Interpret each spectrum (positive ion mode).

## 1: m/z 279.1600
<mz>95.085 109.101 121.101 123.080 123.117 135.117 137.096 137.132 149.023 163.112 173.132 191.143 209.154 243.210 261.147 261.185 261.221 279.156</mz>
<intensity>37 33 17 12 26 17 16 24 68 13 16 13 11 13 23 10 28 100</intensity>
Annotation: Small ions: 173.132 C13H17+, 163.112 C11H15O+, 137.132 C10H17+, 137.096 C9H13O+, 135.117 C10H15+, 123.117 C9H15+, 123.080 C8H11O+, 121.101 C9H13+, 109.101 C8H13+, 95.085 C7H11+. Observed at 7.3 min.

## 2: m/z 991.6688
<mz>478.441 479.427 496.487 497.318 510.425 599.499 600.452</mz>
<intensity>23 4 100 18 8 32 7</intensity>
<assignment>"C34H56N+" "" "C35H62N+" "" "" "C34H67N2O6+" "C30H68NO6P2+"</assignment>
Annotation: Ion formula probably C48H101N2O14P2+. Confidence 0.60. Observed at 7.3 min.

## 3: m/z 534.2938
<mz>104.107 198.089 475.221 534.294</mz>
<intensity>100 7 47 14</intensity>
<assignment>"C5H14NO+" "" "C21H41KO7P+" "C24H50KNO7P+ precursor"</assignment>
Annotation: A weak lead: LPC 16:0, C24H50NO7P, [M+K]+. Confidence 0.51. Observed at 7.5 min.

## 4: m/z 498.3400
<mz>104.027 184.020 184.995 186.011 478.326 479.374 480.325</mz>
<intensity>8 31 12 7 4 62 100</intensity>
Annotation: Ion formula probably C27H48NO7+. A better scan would help confirm this. Observed at 7.6 min.

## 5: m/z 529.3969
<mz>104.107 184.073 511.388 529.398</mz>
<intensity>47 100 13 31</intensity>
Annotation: Formula candidates: C32H53N2O4+ (89% of fragment height). If right, neutral C32H52N2O4, [M+H]+. Under C32H53N2O4+: fragments: 511.388 C32H51N2O3+, 104.107 C5H14NO+. Mass differences fit H2O to 511.388. Observed at 7.6 min.

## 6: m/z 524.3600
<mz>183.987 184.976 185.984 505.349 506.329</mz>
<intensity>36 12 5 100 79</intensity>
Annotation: Composition C26H53NO7P+; not identified further. What was isolated is the M+2 isotope of that ion. Observed at 7.6 min.

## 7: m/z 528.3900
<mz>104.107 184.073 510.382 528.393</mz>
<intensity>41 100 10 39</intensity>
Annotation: Formula candidates: C28H55N3O4P+ (93% of fragment height). Mass differences fit H2O to 510.382. Small ions: 104.107 C5H14NO+. Observed at 7.6 min.

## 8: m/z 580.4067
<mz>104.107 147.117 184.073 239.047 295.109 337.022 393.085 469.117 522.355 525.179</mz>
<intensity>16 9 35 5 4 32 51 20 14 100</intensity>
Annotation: Ion formula probably C28H59N3O7P+. A better scan would help confirm this. Some main peaks are unassigned, so the spectrum may be mixed. Observed at 7.7 min.

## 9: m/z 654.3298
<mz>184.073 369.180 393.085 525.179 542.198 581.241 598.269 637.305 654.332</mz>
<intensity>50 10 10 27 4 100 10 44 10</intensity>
<assignment>"C5H15NO4P+" "" "C15H23O8P2+" "C25H35O8P2+" "" "C29H43O8P2+" "C29H46NO8P2+" "C33H51O8P2+" "C33H54NO8P2+ precursor"</assignment>
Annotation: Ion formula probably C33H54NO8P2+. Confidence 0.62. Observed at 7.7 min.

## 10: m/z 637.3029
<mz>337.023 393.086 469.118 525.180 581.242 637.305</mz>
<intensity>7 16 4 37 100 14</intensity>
<assignment>"C11H15O8P2+" "C15H23O8P2+" "C21H27O8P2+" "C25H35O8P2+" "C29H43O8P2+" "C33H51O8P2+ precursor"</assignment>
Annotation: Ion formula probably C33H51O8P2+. This ion alone may not settle the call. Confidence 0.73. Observed at 7.8 min.

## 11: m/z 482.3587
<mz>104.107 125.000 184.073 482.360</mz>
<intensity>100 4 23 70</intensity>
<assignment>"C5H14NO+" "C2H6O4P+" "C5H15NO4P+" "C24H53NO6P+ precursor"</assignment>
Annotation: Likely the lipid LPC O-16:0 (C24H52NO6P, [M+H]+). Confidence 0.84. Observed at 8.0 min.

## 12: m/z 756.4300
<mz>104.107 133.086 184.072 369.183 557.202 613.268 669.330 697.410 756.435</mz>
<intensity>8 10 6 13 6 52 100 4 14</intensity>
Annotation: Small ions: 133.086 C6H13O3+, 104.107 C5H14NO+. Observed at 8.1 min.

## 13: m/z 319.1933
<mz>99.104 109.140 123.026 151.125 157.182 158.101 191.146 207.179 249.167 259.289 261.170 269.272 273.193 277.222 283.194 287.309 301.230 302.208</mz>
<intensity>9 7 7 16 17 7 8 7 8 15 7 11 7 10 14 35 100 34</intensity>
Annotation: Ion formula probably C15H28NO6+. What was isolated is the M+1 isotope of that ion. Observed at 8.2 min.

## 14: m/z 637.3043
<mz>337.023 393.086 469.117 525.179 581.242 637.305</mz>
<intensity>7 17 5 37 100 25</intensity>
<assignment>"C11H15O8P2+" "C15H23O8P2+" "C21H27O8P2+" "C25H35O8P2+" "C29H43O8P2+" "C33H51O8P2+ precursor"</assignment>
Annotation: Ion formula probably C33H51O8P2+. This ion alone may not settle the call. Confidence 0.64. Observed at 8.2 min.

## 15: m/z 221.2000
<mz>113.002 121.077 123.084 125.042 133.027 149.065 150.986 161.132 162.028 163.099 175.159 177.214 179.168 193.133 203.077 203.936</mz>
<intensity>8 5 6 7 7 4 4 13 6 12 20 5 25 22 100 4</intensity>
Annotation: Mass differences fit C2H6O to 175.159. Small ions: 161.132 C12H17+. Observed at 8.3 min.

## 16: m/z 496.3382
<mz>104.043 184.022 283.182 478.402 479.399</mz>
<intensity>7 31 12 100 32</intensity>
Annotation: Composition C24H51NO7P+; not identified further. A better scan would help confirm this. Some main peaks are unassigned, so the spectrum may be mixed. Observed at 8.4 min.

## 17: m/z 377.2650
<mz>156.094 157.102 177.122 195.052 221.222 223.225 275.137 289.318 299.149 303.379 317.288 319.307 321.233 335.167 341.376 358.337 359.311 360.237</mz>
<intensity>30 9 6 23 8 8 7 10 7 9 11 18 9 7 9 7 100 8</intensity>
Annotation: Ion formula probably C21H38NaO4+. This ion alone may not settle the call. Observed at 8.5 min.

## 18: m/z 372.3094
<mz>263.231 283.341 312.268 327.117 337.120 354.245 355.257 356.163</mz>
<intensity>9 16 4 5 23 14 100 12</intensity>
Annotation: Ion formula probably C21H42NO4+. Some main peaks are unassigned, so the spectrum may be mixed. Observed at 8.5 min.

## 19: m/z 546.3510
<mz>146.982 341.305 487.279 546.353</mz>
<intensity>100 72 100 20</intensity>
<assignment>"C2H5NaO4P+" "C21H41O3+" "C23H45NaO7P+" "C26H54NNaO7P+ precursor"</assignment>
Annotation: Likely the lipid LPC 18:0 (C26H54NO7P, [M+Na]+). Confidence 0.74. Observed at 8.5 min.

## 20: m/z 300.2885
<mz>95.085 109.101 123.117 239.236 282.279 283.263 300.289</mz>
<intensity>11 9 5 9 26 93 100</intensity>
<assignment>"C7H11+" "C8H13+" "C9H15+" "C16H31O+" "C18H36NO+" "C18H35O2+" "C18H38NO2+ precursor"</assignment>
Annotation: [M+H]+ of C18H37NO2; probably Palmitoylethanolamide, CCCCCCCCCCCCCCCC(=O)NCCO or a near isomer. Confidence 0.75. Observed at 8.7 min.
Possible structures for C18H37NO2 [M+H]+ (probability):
Palmitoylethanolamide, CCCCCCCCCCCCCCCC(=O)NCCO (75%)
2-aminoethyl hexadecanoate, CCCCCCCCCCCCCCCC(=O)OCCN (4%)
something else (21%)

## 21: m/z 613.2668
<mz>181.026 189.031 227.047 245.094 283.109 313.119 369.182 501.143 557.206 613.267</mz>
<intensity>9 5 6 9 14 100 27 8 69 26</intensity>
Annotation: Formula candidates: C30H47O9P2+ (100% of fragment height). Mass differences fit C4H8 to 557.206. Observed at 8.8 min.

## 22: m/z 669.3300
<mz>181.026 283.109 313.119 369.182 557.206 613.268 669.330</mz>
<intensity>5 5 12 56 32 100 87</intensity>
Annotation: Formula candidates: C34H55O9P2+ (100% of fragment height). Mass differences fit C4H8 to 613.268. Observed at 8.8 min.

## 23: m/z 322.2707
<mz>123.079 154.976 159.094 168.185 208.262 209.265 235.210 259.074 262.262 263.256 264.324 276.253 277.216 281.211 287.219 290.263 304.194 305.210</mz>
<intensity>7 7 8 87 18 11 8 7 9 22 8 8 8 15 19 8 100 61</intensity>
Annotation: Ion formula probably C18H37NNaO2+. This ion alone may not settle the call. Some main peaks are unassigned, so the spectrum may be mixed. Observed at 8.8 min.

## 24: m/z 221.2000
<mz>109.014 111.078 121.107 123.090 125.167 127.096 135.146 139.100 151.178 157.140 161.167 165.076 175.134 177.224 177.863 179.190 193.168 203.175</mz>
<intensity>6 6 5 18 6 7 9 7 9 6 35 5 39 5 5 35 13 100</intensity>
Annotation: Mass differences fit C2H4 to 193.168, C2H2O to 179.190. Observed at 8.9 min.

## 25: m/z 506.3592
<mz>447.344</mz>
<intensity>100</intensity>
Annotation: Composition C26H53NO6P+; not identified further. A better scan would help confirm this. Observed at 8.9 min.

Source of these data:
Acquired on: LTQ Velos ETD
Study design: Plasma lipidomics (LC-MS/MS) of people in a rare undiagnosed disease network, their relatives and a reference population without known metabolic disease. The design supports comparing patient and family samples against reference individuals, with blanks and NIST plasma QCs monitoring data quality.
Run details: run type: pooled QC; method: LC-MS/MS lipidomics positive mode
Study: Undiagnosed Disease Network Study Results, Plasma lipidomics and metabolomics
